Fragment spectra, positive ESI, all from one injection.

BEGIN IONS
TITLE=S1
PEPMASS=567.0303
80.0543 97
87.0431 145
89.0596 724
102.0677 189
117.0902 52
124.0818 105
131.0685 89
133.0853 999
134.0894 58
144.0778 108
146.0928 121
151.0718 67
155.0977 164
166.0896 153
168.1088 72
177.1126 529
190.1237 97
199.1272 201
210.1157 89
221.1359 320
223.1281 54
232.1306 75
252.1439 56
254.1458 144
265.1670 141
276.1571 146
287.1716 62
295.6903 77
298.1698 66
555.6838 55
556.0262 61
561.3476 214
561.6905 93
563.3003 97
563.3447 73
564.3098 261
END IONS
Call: Low-mass fragments fit 89.0596 C4H9O2+, 87.0431 C4H7O2+. Often a marker: 89.0596 (polyethylene glycol unit); isomers are possible. Observed at 3.9 min.

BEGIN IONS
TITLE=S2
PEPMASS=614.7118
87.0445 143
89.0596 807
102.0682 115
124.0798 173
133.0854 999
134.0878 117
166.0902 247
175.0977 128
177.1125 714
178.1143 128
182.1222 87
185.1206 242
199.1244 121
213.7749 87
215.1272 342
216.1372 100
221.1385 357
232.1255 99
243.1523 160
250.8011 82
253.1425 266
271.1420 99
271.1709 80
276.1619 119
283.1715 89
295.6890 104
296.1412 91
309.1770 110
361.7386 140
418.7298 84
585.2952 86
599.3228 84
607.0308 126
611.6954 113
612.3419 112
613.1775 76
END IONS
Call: Low-mass fragments fit 89.0596 C4H9O2+, 87.0445 C4H7O2+. Often a marker: 89.0596 (polyethylene glycol unit); isomers are possible. Observed at 3.9 min.

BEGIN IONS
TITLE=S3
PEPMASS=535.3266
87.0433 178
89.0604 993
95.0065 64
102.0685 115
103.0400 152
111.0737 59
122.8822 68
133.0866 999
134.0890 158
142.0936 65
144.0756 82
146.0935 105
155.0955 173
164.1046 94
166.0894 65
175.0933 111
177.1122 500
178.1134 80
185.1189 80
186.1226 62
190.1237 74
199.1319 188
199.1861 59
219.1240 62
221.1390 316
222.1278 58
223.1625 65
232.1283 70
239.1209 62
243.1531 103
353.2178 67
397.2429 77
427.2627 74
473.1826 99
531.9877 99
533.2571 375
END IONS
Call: Tentative composition C30H47O8+. This scan alone may not settle the call. Observed at 3.8 min.

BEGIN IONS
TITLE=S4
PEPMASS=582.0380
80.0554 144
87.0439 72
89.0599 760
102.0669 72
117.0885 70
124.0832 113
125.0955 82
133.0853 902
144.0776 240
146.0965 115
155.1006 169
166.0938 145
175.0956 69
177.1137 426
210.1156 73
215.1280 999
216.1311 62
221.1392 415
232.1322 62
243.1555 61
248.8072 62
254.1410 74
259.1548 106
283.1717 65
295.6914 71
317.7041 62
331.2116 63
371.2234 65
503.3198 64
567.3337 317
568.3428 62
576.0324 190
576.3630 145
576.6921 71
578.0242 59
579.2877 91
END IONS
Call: Low-mass fragments fit 146.0965 C10H12N+, 89.0599 C4H9O2+, 87.0439 C4H7O2+. Often a marker: 89.0599 (polyethylene glycol unit); isomers are possible. Observed at 3.9 min.

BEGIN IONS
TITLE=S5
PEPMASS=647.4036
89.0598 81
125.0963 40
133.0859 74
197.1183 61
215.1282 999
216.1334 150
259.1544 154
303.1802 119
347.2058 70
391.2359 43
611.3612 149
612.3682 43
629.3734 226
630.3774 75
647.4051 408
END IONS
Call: Low-mass fragments fit 89.0598 C4H9O2+. Observed at 3.9 min.

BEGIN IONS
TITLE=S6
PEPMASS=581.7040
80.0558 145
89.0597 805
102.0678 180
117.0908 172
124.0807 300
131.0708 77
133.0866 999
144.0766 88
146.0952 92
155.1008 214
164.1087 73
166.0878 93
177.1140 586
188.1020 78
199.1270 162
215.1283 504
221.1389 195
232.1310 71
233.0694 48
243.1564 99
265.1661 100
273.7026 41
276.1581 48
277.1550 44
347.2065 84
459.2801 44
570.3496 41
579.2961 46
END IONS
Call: Low-mass fragments fit 131.0708 C6H11O3+, 89.0597 C4H9O2+. Often a marker: 89.0597 (polyethylene glycol unit); isomers are possible. Observed at 3.9 min.

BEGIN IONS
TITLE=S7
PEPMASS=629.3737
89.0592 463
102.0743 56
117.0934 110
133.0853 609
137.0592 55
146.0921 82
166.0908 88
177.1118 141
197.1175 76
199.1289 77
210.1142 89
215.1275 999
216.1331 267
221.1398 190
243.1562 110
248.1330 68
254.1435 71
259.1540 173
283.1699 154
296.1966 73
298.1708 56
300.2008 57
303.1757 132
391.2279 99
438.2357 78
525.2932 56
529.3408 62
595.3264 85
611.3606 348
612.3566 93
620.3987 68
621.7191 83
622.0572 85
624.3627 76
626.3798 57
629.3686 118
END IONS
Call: Neutral losses: H2O to 611.3606. Main product ions: 215.1275 C11H19O4+, 89.0592 C4H9O2+. Ion C29H57O14+, likely [M+H]+ of C29H56O14; structure open. Observed at 3.9 min.
Ranked candidates for C29H56O14 [M+H]+: O=C(O)CCCCCCCC(=O)OCCOCCOCCOCCOCCOCCOCCOCCOCCOCCO (in silico) (0.09); C#CCOCCOCCOCCOCCOCCOCCOCCOCCOCCOCCOCCOCCOCCO (0.04); something else (0.87)

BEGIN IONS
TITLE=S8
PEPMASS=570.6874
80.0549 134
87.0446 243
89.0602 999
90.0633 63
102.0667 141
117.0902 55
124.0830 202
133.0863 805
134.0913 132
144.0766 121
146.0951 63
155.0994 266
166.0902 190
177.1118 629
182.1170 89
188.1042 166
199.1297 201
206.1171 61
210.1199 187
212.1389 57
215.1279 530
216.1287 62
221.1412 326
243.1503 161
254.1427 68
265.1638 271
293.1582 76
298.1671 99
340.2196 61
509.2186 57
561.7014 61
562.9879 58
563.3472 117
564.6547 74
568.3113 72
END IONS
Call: Low-mass fragments fit 89.0602 C4H9O2+, 87.0446 C4H7O2+. Often a marker: 89.0602 (polyethylene glycol unit); isomers are possible. Observed at 3.9 min.

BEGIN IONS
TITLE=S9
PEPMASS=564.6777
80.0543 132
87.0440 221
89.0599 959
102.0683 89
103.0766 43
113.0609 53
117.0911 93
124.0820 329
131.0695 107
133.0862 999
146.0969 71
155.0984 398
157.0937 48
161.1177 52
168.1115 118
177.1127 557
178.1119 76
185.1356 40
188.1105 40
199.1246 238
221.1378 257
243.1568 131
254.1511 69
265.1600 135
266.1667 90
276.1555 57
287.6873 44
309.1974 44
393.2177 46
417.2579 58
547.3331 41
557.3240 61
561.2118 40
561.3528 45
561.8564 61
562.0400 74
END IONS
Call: Low-mass fragments fit 117.0911 C6H13O2+, 89.0599 C4H9O2+, 87.0440 C4H7O2+. Often a marker: 89.0599 (polyethylene glycol unit); isomers are possible. Observed at 3.9 min.

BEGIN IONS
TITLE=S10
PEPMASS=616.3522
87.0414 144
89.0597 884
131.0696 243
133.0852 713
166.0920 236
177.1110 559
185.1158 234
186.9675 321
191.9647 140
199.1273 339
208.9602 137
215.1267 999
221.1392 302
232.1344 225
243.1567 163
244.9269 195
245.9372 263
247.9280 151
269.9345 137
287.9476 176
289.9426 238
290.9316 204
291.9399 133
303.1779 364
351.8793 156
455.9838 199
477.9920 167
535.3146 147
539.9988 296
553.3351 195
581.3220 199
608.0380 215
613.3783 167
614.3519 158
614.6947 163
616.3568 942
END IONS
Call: Low-mass fragments fit 89.0597 C4H9O2+. Often a marker: 89.0597 (polyethylene glycol unit); isomers are possible. Observed at 3.9 min.

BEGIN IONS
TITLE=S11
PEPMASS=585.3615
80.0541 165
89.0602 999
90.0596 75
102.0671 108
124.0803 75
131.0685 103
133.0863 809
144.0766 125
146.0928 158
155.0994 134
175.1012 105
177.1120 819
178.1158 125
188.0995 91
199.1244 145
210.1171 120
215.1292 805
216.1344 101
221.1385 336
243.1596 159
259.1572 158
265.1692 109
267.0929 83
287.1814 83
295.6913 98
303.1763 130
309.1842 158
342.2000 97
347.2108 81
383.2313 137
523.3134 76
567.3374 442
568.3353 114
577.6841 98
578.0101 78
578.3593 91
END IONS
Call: Neutral losses: NH3 to 568.3353. Low-mass fragments fit 89.0602 C4H9O2+. Often a marker: 89.0602 (polyethylene glycol unit); isomers are possible. Observed at 3.9 min.

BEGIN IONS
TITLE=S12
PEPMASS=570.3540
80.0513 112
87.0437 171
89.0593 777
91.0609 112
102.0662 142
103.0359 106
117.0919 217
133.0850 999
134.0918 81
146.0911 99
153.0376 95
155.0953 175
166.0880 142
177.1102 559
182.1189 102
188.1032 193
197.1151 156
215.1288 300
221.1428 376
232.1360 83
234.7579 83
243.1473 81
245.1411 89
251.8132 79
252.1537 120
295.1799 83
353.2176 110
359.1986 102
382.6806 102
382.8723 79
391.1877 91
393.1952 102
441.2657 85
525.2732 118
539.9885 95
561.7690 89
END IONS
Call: Low-mass fragments fit 146.0911 C5H12N3O2+, 89.0593 C4H9O2+, 87.0437 C4H7O2+. Often a marker: 89.0593 (polyethylene glycol unit); isomers are possible. Observed at 3.9 min.

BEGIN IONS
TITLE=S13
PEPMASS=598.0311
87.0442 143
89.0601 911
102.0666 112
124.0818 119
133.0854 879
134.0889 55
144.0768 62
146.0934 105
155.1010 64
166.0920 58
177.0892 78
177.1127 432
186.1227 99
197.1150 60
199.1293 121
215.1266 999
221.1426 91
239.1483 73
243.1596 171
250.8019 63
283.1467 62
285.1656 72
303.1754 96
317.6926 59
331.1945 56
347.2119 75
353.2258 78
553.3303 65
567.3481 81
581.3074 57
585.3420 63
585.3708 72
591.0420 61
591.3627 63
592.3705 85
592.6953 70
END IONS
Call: Low-mass fragments fit 89.0601 C4H9O2+, 87.0442 C4H7O2+. Often a marker: 89.0601 (polyethylene glycol unit); isomers are possible. Observed at 3.9 min.

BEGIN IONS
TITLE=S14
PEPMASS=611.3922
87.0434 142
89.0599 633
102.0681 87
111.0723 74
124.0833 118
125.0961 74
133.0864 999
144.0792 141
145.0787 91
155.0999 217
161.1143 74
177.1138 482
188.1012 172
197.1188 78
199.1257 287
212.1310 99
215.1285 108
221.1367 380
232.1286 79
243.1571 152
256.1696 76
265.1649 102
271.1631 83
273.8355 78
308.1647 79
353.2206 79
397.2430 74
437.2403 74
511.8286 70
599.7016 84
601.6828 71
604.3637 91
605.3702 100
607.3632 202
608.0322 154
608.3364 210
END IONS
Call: Fragment formulas: 243.1571 C13H23O4+, 221.1367 C10H21O5+, 89.0599 C4H9O2+. Tentative composition C30H60O10P+. Observed at 3.9 min.

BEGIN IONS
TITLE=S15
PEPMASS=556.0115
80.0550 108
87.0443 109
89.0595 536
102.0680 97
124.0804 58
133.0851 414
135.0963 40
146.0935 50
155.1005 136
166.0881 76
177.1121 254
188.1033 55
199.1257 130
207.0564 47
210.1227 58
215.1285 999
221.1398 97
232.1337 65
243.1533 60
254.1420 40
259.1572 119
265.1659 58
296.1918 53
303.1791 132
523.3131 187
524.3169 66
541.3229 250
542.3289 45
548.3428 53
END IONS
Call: Low-mass fragments fit 89.0595 C4H9O2+, 87.0443 C4H7O2+. Often a marker: 89.0595 (polyethylene glycol unit); isomers are possible. Observed at 3.9 min.

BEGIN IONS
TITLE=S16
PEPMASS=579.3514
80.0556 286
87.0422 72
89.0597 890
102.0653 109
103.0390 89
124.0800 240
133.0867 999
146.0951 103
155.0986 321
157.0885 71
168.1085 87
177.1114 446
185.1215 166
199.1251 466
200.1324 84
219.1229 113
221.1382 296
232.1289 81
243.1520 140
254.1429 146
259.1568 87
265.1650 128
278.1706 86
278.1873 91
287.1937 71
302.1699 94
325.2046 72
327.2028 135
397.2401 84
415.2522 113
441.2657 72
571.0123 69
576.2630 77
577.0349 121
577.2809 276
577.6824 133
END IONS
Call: Tentative composition C32H51O9+. This scan alone may not settle the call. Observed at 3.9 min.

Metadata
Organism or sample type: Homo sapiens
Acquired on: maXis
Study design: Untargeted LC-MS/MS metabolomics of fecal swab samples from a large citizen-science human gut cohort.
Material: feces
Extract: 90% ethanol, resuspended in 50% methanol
Project: AmericanGut3K dataset
Repository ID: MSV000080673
